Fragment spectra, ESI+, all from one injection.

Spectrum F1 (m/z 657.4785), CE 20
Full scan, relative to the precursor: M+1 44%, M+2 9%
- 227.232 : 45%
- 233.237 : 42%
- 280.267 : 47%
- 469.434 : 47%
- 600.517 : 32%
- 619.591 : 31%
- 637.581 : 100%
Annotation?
The ion is C39H70KO5+. Another ion of the same compound would help confirm this. Retention time: 325 s.

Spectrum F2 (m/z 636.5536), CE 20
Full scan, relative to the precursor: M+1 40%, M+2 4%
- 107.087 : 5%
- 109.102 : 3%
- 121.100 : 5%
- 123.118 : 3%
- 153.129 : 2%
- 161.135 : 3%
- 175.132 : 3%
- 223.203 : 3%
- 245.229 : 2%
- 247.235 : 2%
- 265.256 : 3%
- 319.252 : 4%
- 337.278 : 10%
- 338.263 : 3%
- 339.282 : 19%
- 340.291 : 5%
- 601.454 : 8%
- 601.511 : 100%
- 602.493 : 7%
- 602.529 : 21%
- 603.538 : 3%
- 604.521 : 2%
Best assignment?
Ion formula probably C39H74NO5+. A better scan would help confirm this. Retention time: 329 s.

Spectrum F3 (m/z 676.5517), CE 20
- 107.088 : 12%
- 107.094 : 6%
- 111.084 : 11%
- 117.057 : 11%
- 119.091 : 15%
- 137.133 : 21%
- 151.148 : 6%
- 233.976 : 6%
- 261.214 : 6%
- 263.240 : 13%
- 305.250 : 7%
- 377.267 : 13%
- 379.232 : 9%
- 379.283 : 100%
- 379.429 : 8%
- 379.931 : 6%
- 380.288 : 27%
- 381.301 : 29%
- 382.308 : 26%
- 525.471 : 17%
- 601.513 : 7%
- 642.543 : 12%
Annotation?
Likely formula C41H70O6 ([M+NH4]+, ion C41H74NO6+). A better scan would help confirm this. Retention time: 328 s.
Fragment ions: 381.301 C23H41O4+; 379.429 C27H55+; 379.283 C23H39O4+; 377.267 C23H37O4+; 151.148 C11H19+; 137.133 C10H17+

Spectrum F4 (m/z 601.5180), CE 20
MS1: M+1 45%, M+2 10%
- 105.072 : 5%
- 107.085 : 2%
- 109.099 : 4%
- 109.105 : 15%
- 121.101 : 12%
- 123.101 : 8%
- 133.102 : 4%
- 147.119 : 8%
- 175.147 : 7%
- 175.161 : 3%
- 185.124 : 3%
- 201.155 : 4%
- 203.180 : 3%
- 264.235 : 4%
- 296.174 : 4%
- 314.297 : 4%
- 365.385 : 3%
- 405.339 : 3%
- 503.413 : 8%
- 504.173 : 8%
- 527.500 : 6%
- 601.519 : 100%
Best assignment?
Ion formula probably C39H69O4+. Retention time: 327 s.

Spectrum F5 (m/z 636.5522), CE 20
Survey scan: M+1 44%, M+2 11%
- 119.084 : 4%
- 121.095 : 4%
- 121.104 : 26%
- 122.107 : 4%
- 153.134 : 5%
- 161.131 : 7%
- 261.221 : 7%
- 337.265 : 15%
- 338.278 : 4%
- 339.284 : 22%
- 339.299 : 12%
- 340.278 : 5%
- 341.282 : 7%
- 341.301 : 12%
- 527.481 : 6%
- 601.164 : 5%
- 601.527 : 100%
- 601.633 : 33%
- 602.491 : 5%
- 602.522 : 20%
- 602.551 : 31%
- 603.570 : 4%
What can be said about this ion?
Ion formula probably C39H74NO5+. Some main peaks are unassigned, so the spectrum may be mixed. Retention time: 330 s.

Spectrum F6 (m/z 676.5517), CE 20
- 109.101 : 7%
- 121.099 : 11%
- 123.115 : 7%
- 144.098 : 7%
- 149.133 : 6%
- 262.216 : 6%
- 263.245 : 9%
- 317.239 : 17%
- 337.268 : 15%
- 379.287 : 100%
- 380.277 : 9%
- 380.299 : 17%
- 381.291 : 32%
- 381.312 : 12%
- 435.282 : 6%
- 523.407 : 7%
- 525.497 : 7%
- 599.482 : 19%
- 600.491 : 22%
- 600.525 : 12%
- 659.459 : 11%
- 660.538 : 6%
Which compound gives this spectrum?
Ion formula probably C41H74NO6+. A better scan would help confirm this. Retention time: 327 s.

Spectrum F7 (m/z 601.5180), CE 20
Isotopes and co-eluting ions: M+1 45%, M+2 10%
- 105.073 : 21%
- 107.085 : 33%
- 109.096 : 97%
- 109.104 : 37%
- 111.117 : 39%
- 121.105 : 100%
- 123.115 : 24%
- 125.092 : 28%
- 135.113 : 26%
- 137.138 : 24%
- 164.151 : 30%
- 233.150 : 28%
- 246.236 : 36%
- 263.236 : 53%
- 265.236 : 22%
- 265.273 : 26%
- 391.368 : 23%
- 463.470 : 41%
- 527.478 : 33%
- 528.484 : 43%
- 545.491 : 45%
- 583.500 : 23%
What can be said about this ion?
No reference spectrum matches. No confident formula. By mass alone: 135.113 C5H15N2O2+, 111.117 C8H15+, 107.085 C8H11+. Retention time: 327 s.

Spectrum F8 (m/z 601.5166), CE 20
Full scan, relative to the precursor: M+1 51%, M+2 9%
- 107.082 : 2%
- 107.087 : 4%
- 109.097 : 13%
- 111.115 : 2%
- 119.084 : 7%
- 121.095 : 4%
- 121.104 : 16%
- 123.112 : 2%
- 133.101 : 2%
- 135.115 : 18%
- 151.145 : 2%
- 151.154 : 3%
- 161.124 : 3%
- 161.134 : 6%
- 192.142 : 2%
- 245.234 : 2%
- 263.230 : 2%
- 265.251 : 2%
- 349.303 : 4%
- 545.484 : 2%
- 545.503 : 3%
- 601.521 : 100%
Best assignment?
Ion formula probably C39H69O4+. A better scan would help confirm this. Retention time: 324 s.

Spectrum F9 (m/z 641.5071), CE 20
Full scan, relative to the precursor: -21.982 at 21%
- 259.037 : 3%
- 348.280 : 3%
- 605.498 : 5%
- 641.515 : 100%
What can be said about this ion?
The ion is C39H70NaO5+. Another ion of the same compound would help confirm this. Retention time: 329 s.

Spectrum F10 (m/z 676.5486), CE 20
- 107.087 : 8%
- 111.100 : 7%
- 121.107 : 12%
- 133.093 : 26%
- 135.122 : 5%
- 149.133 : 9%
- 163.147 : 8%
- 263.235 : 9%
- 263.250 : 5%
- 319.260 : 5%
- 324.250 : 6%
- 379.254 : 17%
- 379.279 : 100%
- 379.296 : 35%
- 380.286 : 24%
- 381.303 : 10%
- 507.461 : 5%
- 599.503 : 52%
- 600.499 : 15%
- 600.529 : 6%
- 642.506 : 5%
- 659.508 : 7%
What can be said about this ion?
Ion formula probably C41H74NO6+. A better scan would help confirm this. Some main peaks are unassigned, so the spectrum may be mixed. Retention time: 326 s.

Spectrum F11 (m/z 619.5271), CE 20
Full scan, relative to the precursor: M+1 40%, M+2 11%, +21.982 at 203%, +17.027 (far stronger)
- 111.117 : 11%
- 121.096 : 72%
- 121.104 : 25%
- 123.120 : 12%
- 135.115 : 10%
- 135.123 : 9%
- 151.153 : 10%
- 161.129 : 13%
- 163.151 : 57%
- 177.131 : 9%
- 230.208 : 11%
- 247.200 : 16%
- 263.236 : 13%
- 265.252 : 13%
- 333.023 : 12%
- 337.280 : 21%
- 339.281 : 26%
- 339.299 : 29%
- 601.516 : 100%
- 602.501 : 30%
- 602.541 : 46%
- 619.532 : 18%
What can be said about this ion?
Ion formula probably C39H71O5+. Another ion of the same compound would help confirm this. Some main peaks are unassigned, so the spectrum may be mixed. Retention time: 326 s.

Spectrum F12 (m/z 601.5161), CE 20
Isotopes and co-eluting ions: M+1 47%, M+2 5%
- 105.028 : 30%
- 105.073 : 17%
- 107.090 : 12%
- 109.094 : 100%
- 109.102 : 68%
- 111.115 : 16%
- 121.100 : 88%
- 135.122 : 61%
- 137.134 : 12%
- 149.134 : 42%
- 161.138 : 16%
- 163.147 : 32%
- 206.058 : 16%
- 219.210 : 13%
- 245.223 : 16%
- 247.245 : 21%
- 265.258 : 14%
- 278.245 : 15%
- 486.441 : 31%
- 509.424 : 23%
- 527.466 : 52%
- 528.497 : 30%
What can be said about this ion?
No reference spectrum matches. No confident formula. By mass alone: 163.147 C12H19+, 121.100 C9H13+. Retention time: 324 s.

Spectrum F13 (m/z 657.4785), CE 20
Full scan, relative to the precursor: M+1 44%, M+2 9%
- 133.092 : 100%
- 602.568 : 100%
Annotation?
The ion is C39H70KO5+. Another ion of the same compound would help confirm this. Retention time: 326 s.

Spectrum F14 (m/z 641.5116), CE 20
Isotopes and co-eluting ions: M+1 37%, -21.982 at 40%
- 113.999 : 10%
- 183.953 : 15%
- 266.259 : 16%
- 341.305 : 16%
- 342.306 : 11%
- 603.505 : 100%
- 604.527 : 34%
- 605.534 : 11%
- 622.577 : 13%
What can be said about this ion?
The ion is C39H70NaO5+. Another ion of the same compound would help confirm this. Retention time: 327 s.

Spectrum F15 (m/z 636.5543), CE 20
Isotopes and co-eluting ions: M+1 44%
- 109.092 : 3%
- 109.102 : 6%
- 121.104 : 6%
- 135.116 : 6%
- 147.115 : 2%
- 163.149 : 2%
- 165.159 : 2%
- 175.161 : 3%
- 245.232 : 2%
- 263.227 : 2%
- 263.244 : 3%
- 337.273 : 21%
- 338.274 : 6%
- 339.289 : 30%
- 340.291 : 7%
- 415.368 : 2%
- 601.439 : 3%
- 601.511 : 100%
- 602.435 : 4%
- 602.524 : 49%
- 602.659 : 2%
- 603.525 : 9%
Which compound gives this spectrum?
Ion formula probably C39H74NO5+. A better scan would help confirm this. Retention time: 329 s.
Fragment ions: 602.524 C39H70O4+•; 339.289 C21H39O3+; 337.273 C21H37O3+; 135.116 C10H15+; 109.102 C8H13+

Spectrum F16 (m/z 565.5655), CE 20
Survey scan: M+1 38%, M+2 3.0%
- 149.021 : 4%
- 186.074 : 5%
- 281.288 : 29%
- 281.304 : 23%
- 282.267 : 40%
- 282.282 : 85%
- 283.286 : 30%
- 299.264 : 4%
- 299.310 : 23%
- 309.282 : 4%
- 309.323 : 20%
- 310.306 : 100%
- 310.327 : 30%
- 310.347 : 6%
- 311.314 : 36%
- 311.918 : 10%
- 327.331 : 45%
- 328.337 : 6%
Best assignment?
The ion is C36H73N2O2+. A better scan would help confirm this. Some main peaks are unassigned, so the spectrum may be mixed. Retention time: 323 s.

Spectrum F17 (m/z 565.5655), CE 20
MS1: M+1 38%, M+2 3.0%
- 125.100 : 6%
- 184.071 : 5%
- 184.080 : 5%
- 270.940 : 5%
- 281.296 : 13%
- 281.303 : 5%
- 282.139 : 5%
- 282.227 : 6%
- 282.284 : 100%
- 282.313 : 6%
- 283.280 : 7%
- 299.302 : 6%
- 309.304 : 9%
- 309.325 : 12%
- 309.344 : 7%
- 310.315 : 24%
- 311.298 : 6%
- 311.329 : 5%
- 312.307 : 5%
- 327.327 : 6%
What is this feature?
The ion is C36H73N2O2+. A better scan would help confirm this. Some main peaks are unassigned, so the spectrum may be mixed. Retention time: 324 s.

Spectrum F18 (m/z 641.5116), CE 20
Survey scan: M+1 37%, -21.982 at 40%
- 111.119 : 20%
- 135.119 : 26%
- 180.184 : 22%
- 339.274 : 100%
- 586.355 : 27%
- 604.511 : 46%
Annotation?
The ion is C39H70NaO5+. Another ion of the same compound would help confirm this. Retention time: 327 s.

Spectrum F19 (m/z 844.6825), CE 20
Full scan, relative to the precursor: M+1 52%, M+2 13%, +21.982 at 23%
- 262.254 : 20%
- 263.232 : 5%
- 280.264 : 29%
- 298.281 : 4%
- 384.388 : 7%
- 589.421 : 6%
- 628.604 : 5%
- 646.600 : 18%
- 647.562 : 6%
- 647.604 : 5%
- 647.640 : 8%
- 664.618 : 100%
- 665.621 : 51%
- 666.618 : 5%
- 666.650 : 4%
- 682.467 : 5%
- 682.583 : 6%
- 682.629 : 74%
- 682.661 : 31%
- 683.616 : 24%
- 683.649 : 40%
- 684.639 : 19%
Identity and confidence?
A weak lead: HexCer 42:1;O4, C48H93NO10, [M+H]+. Retention time: 329 s.
Fragment ions: 684.639 C46H84O3+•; 683.616 C42H83O6+; 682.661 C47H86O2+•; 682.629 C46H82O3+•; 666.618 C45H80NO2+; 665.621 C46H81O2+; 664.618 C46H80O2+•; 646.600 C38H80NO6+; 280.264 C18H34NO+; 262.254 C18H32N+

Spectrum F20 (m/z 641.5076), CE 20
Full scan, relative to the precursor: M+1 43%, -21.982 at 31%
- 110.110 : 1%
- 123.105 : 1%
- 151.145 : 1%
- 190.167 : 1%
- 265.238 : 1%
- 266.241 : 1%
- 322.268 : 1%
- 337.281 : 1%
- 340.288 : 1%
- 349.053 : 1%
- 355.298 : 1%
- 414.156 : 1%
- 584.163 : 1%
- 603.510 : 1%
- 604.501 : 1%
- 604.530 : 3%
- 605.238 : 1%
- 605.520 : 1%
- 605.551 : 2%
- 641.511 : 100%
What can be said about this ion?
The ion is C39H70NaO5+. Another ion of the same compound would help confirm this. Retention time: 323 s.

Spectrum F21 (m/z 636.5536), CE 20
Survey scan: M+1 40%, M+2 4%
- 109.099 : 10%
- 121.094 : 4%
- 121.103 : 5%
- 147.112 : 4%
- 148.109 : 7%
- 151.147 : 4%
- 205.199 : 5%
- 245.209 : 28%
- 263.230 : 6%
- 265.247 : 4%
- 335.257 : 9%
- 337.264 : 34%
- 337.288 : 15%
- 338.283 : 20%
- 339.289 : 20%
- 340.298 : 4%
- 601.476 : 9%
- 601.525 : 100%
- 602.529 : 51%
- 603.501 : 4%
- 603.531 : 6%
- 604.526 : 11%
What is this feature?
Ion formula probably C39H74NO5+. A better scan would help confirm this. Retention time: 330 s.

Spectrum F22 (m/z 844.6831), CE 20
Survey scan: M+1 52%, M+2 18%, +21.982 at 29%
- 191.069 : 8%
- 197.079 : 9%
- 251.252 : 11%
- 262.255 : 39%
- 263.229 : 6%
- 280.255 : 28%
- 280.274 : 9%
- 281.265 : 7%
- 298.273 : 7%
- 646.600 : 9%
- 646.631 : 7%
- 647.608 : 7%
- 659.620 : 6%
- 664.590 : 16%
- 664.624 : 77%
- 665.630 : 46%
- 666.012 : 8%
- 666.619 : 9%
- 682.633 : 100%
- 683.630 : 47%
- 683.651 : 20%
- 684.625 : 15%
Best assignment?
Likely formula C48H93NO10 ([M+H]+, ion C48H94NO10+). Retention time: 329 s.
Fragment ions: 683.651 C43H87O5+; 683.630 C46H83O3+; 682.633 C42H84NO5+; 666.619 C45H80NO2+; 664.624 C42H82NO4+; 664.590 C41H78NO5+; 659.620 C40H83O6+; 646.631 C46H80N+; 646.600 C38H80NO6+; 298.273 C18H36NO2+; 262.255 C18H32N+

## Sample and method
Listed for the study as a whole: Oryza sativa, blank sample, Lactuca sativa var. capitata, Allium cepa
Acquired on: Waters Xevo G2 Q-Tof
Run details: tissue: seed; organism: Fagopyrum esculentum; cultivar: Shinsyu oosoba
Data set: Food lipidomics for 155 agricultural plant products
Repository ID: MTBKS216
